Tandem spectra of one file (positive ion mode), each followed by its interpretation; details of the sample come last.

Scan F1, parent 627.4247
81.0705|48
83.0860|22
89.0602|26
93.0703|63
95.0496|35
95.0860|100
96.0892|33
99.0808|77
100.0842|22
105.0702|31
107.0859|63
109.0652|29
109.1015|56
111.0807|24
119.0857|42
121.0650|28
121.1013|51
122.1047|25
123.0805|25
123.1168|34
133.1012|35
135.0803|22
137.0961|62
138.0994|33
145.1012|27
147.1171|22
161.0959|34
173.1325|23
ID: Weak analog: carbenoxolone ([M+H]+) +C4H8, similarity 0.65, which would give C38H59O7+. Ranked ion formulas (unconfirmed): C38H59O7+, score 0.59. If right, neutral C38H58O7, [M+H]+. Assuming C38H59O7+: fragment formulas: 173.1325 C13H17+, 161.0959 C11H13O+, 147.1171 C11H15+, 145.1012 C11H13+, 137.0961 C9H13O+, 135.0803 C9H11O+, 133.1012 C10H13+, 123.1168 C9H15+, 123.0805 C8H11O+, 121.1013 C9H13+, 121.0650 C8H9O+, 119.0857 C9H11+, 111.0807 C7H11O+, 109.1015 C8H13+, 109.0652 C7H9O+, 107.0859 C8H11+, 105.0702 C8H9+, 99.0808 C6H11O+, 95.0860 C7H11+, 95.0496 C6H7O+, 93.0703 C7H9+, 83.0860 C6H11+, 81.0705 C6H9+. RT = 852 s

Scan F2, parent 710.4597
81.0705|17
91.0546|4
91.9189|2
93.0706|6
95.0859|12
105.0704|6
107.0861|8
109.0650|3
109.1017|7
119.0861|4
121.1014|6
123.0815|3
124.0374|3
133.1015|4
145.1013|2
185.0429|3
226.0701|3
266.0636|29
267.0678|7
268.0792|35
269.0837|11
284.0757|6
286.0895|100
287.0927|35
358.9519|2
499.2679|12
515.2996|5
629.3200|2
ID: Ranked ion formulas (unconfirmed): C35H69NO11P+, score 0.74. If right, neutral C35H68NO11P, [M+H]+. Assuming C35H69NO11P+: main product ions: 515.2996 C23H48O10P+, 499.2679 C22H44O10P+, 266.0636 C5H17NO9P+, 121.1014 C9H13+, 109.1017 C8H13+, 107.0861 C8H11+, 105.0704 C8H9+, 95.0859 C7H11+, 93.0706 C7H9+, 91.0546 C7H7+, 81.0705 C6H9+. RT = 853 s

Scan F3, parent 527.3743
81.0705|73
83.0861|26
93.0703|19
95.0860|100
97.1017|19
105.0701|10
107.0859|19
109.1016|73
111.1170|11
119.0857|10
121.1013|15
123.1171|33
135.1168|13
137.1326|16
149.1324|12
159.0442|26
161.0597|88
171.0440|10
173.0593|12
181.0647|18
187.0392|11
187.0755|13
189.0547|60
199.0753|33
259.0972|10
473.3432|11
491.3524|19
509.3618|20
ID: Ranked ion formulas (unconfirmed): C33H51O5+, score 0.69. Assuming C33H51O5+: fragments: 509.3618 C33H49O4+, 491.3524 C33H47O3+, 473.3432 C33H45O2+, 259.0972 C15H15O4+, 199.0753 C13H11O2+, 189.0547 C11H9O3+, 187.0755 C12H11O2+, 187.0392 C11H7O3+, 181.0647 C13H9O+, 173.0593 C11H9O2+, 171.0440 C11H7O2+, 161.0597 C10H9O2+, 159.0442 C10H7O2+, 149.1324 C11H17+, 137.1326 C10H17+, 135.1168 C10H15+, 123.1171 C9H15+, 121.1013 C9H13+, 119.0857 C9H11+, 111.1170 C8H15+, 109.1016 C8H13+, 107.0859 C8H11+, 105.0701 C8H9+, 97.1017 C7H13+, 95.0860 C7H11+, 93.0703 C7H9+, 83.0861 C6H11+, 81.0705 C6H9+. Losses from the precursor: 3 H2O to 473.3432. RT = 855 s

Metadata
Species: Streptomyces scabies
Mass spectrometer: Q Exactive
Study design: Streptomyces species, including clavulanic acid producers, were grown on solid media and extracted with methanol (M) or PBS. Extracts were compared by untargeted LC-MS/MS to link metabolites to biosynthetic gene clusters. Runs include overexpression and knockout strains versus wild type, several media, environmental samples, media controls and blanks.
Extract: methanol
Genotype: wild type
Medium: MYM
Title: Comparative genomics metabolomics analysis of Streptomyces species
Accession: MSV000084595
